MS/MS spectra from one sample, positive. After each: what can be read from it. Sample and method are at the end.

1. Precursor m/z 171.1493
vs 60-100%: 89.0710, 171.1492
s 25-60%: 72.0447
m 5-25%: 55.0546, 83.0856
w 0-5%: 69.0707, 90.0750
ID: Ion C9H19N2O+, likely [M+H]+ of C9H18N2O; structure open. Confidence 0.90. It comes off at 3 s.
Assigned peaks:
- 55.0546 C4H7+
- 69.0707 C5H9+
- 72.0447 C3H6NO+ loss of C6H13N
- 83.0856 C6H11+ loss of C3H8N2O
- 89.0710 C3H9N2O+ loss of C6H10
- 171.1492 C9H19N2O+ (precursor)
Candidates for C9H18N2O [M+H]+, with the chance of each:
- 3-Cyclohexyl-1,1-dimethylurea, CN(C)C(=O)NC1CCCCC1, p=14%
- not listed, p=86%

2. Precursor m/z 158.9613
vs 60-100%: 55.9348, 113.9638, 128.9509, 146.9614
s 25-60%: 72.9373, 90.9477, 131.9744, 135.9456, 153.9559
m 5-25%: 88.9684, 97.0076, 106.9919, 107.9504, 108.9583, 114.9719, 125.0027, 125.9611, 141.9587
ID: Reads as inorganic or metal-containing ion. Confidence 0.80. It comes off at 6 s.

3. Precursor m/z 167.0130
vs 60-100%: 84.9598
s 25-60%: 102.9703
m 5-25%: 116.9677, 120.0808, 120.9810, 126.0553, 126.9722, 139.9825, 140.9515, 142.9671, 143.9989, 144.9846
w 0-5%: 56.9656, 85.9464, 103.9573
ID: Reads as inorganic or metal-containing ion. Confidence 0.80. It comes off at 8 s.

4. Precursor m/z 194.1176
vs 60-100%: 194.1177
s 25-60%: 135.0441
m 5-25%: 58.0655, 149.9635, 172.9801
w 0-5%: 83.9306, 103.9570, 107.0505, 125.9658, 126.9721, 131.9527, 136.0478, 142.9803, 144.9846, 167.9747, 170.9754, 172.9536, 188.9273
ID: Tentative composition C11H16NO2+. Confidence 0.66. It comes off at 16 s.
Assigned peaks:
- 58.0655 C3H8N+
- 135.0441 C8H7O2+ loss of C3H9N
- 194.1177 C11H16NO2+ (precursor)
Candidates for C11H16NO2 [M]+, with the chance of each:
- (3-carboxyphenyl)methyl-trimethylazanium, C[N+](C)(C)Cc1cccc(C(=O)O)c1, p=28%
- (4-carboxyphenyl)methyl-trimethylazanium, C[N+](C)(C)Cc1ccc(C(=O)O)cc1, p=5%
- not listed, p=67%

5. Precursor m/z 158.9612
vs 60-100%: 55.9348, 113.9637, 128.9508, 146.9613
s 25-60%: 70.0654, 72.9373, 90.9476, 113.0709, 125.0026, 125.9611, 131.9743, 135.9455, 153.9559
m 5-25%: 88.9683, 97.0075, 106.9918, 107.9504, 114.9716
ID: Reads as inorganic or metal-containing ion. Confidence 0.80. It comes off at 16 s.

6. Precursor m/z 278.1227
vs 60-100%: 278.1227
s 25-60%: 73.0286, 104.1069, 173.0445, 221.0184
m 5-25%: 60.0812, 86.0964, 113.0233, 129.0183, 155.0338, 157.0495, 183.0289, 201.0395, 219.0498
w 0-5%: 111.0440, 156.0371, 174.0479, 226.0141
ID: Tentative composition C11H20NO7+. Confidence 0.88. It comes off at 19 s.
Assigned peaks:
- 60.0812 C3H10N+
- 73.0286 C3H5O2+
- 86.0964 C5H12N+
- 104.1069 C5H14NO+
- 111.0440 C6H7O2+
- 113.0233 C5H5O3+
- 129.0183 C5H5O4+
- 157.0495 C7H9O4+
- 173.0445 C7H9O5+
- 183.0289 C8H7O5+ loss of C3H13NO2
- 201.0395 C8H9O6+ loss of C3H11NO
- 219.0498 C8H11O7+ loss of C3H9N
- 278.1227 C11H20NO7+ (precursor)
Candidates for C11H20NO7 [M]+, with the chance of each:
- C[N+](C)(C)CCOC(=O)CC(O)(CC(=O)O)C(=O)O, p=30%
- C[N+](C)(C)CCOC(=O)C(O)(CC(=O)O)CC(=O)O, p=11%
- C[N+](C)(C)CCOC(=O)CC(C(=O)O)C(O)C(=O)O, p=11%
- C[N+](C)(C)CCOC(=O)C(O)C(CC(=O)O)C(=O)O, p=7%
- not listed, p=41%

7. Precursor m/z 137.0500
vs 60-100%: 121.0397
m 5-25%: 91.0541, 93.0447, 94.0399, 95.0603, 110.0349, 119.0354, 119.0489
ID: Formula: undetermined. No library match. It comes off at 25 s.

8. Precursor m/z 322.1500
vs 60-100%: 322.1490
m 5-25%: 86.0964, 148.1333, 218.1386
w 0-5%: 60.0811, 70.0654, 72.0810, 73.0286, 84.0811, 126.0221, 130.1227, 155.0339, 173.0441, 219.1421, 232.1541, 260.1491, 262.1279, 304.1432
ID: Tentative composition C13H24NO8+. Confidence 0.76. It comes off at 30 s.
Assigned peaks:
- 60.0811 C3H10N+
- 70.0654 C4H8N+
- 72.0810 C4H10N+
- 73.0286 C3H5O2+
- 84.0811 C5H10N+
- 86.0964 C5H12N+
- 130.1227 C7H16NO+
- 148.1333 C7H18NO2+
- 155.0339 C7H7O4+
- 173.0441 C7H9O5+
- 218.1386 C10H20NO4+
- 232.1541 C11H22NO4+ loss of C2H2O4
- 260.1491 C12H22NO5+ loss of CH2O3
- 262.1279 C11H20NO6+ loss of C2H4O2
- 322.1490 C13H24NO8+ (precursor)

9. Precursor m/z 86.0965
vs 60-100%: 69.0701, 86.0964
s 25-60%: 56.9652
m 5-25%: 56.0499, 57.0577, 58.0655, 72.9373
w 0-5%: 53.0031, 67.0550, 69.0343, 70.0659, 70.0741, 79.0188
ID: Ion C5H12N+, likely [M+H]+ of C5H11N; structure open. Confidence 0.75. It comes off at 34 s.
Assigned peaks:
- 56.0499 C3H6N+ loss of C2H6
- 58.0655 C3H8N+ loss of C2H4
- 69.0701 C5H9+ loss of NH3
- 86.0964 C5H12N+ (precursor)
Candidates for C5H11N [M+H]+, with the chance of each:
- Piperidine, C1CCNCC1, p=8%
- pentan-2-imine, CCCC(C)=N, p=7%
- not listed, p=85%

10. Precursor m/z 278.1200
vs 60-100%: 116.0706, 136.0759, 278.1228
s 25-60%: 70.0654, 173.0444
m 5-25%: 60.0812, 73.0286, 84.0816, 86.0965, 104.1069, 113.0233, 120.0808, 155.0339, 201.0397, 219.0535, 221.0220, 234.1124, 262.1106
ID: Fragments with one fitting formula: 120.0808 C8H10N+, 116.0706 C5H10NO2+, 104.1069 C5H14NO+, 86.0965 C5H12N+, 84.0816 C5H10N+, 73.0286 C3H5O2+, 70.0654 C4H8N+, 60.0812 C3H10N+. Often a marker: 104.1069 (choline), 86.0965 (leucine or isoleucine immonium), 70.0654 (proline immonium); isomers are possible. Formula: undetermined. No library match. It comes off at 40 s.

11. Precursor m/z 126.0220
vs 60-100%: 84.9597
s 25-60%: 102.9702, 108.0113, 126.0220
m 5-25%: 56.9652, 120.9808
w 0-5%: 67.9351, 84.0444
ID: The ion is C2H8NO3S+. Much of the strong signal is not assigned to this ion. It comes off at 45 s.

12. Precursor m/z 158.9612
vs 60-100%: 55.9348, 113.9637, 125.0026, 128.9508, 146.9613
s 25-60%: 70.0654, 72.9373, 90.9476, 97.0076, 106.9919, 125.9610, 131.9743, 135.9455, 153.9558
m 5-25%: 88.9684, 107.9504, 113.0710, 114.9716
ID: Reads as inorganic or metal-containing ion. Confidence 0.80. It comes off at 45 s.

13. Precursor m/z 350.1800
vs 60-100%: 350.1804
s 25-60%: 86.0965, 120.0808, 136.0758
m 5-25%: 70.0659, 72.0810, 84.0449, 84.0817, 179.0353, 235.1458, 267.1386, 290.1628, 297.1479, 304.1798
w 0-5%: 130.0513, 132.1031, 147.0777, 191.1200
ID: Fragments with one fitting formula: 120.0808 C8H10N+, 86.0965 C5H12N+, 84.0817 C5H10N+, 84.0449 C4H6NO+, 72.0810 C4H10N+, 70.0659 C4H8N+. Often a marker: 120.0808 (phenylalanine immonium), 86.0965 (leucine or isoleucine immonium), 84.0817 (lysine or pipecolate immonium); isomers are possible. Formula: undetermined. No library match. It comes off at 46 s.

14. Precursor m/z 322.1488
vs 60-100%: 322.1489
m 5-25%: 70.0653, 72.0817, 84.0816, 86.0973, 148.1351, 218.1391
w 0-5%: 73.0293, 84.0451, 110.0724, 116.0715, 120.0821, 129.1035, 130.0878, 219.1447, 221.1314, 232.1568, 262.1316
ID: Ion C13H24NO8+, likely [M]+ of C13H24NO8; structure open. Confidence 0.78. It comes off at 47 s.
Assigned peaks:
- 70.0653 C4H8N+
- 72.0817 C4H10N+
- 73.0293 C3H5O2+
- 84.0451 C4H6NO+
- 84.0816 C5H10N+
- 86.0973 C5H12N+
- 116.0715 C5H10NO2+
- 218.1391 C10H20NO4+
- 322.1489 C13H24NO8+ (precursor)
Candidates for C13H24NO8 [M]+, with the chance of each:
- C[N+](C)(C)CCOCCOC(=O)CC(O)(CC(=O)O)C(=O)O (in silico), p=15%
- not listed, p=85%

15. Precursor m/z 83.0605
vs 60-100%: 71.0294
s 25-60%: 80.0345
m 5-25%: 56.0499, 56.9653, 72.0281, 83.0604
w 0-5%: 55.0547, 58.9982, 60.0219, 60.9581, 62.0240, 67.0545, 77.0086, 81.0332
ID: Tentative composition C4H7N2+. A better scan would help confirm this. Much of the strong signal is not assigned to this ion. It comes off at 52 s.

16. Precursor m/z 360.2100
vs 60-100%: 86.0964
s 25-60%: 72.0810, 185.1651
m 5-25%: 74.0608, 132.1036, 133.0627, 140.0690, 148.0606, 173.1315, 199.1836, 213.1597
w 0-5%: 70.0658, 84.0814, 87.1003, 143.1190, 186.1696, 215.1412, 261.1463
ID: Tentatively Leu-Val-Glu, CC(C)CC(N)C(=O)NC(C(=O)NC(CCC(=O)O)C(=O)O)C(C)C or a related isomer (C16H29N3O6, [M+H]+). Confidence 0.51. It comes off at 52 s.
Assigned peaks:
- 72.0810 C4H10N+
- 74.0608 C3H8NO+
- 84.0814 C5H10N+
- 86.0964 C5H12N+
- 148.0606 C5H10NO4+
- 173.1315 C13H17+
- 185.1651 C10H21N2O+
- 213.1597 C11H21N2O2+
Candidates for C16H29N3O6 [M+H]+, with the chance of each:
- Leu-Val-Glu, CC(C)CC(N)C(=O)NC(C(=O)NC(CCC(=O)O)C(=O)O)C(C)C, p=8%
- Val-Leu-Glu, CC(C)CC(NC(=O)C(N)C(C)C)C(=O)NC(CCC(=O)O)C(=O)O, p=6%
- not listed, p=86%

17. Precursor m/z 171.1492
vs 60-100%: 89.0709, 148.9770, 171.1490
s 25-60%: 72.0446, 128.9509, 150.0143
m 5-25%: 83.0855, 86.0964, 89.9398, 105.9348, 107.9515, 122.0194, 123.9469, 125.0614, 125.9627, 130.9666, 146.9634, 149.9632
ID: Ion C9H19N2O+, likely [M+H]+ of C9H18N2O; structure open. It comes off at 53 s.

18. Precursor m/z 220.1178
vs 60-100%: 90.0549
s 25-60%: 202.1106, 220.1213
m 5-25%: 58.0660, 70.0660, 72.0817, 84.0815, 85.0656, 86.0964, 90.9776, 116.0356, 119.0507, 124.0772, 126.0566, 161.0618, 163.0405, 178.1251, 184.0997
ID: Tentatively pantothenic acid, CC(C)(CO)C(O)C(=O)NCCC(=O)O (C9H17NO5, [M+H]+). Confidence 0.58. It comes off at 54 s.
Assigned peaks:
- 58.0660 C3H8N+
- 70.0660 C4H8N+
- 72.0817 C4H10N+
- 84.0815 C5H10N+
- 85.0656 C5H9O+
- 86.0964 C5H12N+
- 90.0549 C3H8NO2+
Candidates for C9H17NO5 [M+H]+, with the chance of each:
- pantothenic acid, CC(C)(CO)C(O)C(=O)NCCC(=O)O, p=58%
- not listed, p=42%

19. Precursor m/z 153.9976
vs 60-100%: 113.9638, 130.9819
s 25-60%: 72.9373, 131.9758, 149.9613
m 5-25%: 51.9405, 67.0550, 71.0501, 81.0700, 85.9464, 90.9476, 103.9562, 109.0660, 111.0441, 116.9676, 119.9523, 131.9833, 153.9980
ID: Reads as inorganic or metal-containing ion. Confidence 0.80. It comes off at 55 s.

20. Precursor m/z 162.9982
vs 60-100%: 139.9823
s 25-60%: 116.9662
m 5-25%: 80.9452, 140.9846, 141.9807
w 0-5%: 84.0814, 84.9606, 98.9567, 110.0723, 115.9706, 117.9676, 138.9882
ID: Reads as inorganic or metal-containing ion. Confidence 0.80. It comes off at 55 s.

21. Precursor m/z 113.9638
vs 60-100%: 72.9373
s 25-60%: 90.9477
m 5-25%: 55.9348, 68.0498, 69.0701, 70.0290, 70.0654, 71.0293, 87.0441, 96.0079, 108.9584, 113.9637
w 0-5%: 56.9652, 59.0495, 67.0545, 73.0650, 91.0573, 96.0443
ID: Reads as iron adduct ion (FeC2H4NO+). Confidence 0.97. It comes off at 56 s.

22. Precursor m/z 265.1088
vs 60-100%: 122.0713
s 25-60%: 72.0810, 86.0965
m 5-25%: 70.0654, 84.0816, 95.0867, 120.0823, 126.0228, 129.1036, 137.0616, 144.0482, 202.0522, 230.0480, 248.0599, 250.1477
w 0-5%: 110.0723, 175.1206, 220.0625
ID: Fragments with one fitting formula: 86.0965 C5H12N+, 84.0816 C5H10N+, 72.0810 C4H10N+, 70.0654 C4H8N+. Often a marker: 86.0965 (leucine or isoleucine immonium), 70.0654 (proline immonium); isomers are possible. Ranked ion formulas (unconfirmed): C15H13N4O+ (score 0.19, explains 55%). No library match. It comes off at 56 s.

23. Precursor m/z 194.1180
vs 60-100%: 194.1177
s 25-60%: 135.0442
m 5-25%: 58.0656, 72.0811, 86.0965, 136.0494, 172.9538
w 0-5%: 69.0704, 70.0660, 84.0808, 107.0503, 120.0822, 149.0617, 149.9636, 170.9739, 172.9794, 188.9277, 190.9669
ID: Ion C11H16NO2+, likely [M+H]+ of C11H15NO2; structure open. Confidence 0.81. It comes off at 56 s.
Assigned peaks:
- 58.0656 C3H8N+
- 69.0704 C5H9+
- 70.0660 C4H8N+
- 72.0811 C4H10N+
- 84.0808 C5H10N+
- 86.0965 C5H12N+
- 135.0442 C8H7O2+ loss of C3H9N
- 194.1177 C11H16NO2+ (precursor)

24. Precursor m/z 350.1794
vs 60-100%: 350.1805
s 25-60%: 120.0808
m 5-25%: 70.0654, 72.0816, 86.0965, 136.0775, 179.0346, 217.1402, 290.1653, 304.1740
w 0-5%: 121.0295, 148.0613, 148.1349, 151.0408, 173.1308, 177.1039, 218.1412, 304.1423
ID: Tentative composition C15H28NO8+. A better scan would help confirm this. Confidence 0.52. It comes off at 57 s.
Assigned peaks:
- 70.0654 C4H8N+
- 72.0816 C4H10N+
- 86.0965 C5H12N+
- 120.0808 C8H10N+
- 121.0295 C7H5O2+
- 148.0613 C5H10NO4+
- 179.0346 C9H7O4+
- 304.1740 C14H26NO6+ loss of CH2O2
- 350.1805 C15H28NO8+ (precursor)

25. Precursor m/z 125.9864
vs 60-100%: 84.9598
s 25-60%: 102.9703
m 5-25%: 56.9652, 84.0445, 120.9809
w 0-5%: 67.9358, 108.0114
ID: Reads as calcium adduct ion (CaC3H4NO2+). Confidence 0.65. It comes off at 59 s.

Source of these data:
Sample origin: Mus musculus
Mass spectrometer: Q Exactive
Sample: genotype: Ldlr knockout; medium: high-fat diet; treatment: intermittent hypoxia and hypercapnia; health: obstructive sleep apnea model; method: RPLC positive mode Q Exactive; material: feces; time: age 12.5 weeks
Project: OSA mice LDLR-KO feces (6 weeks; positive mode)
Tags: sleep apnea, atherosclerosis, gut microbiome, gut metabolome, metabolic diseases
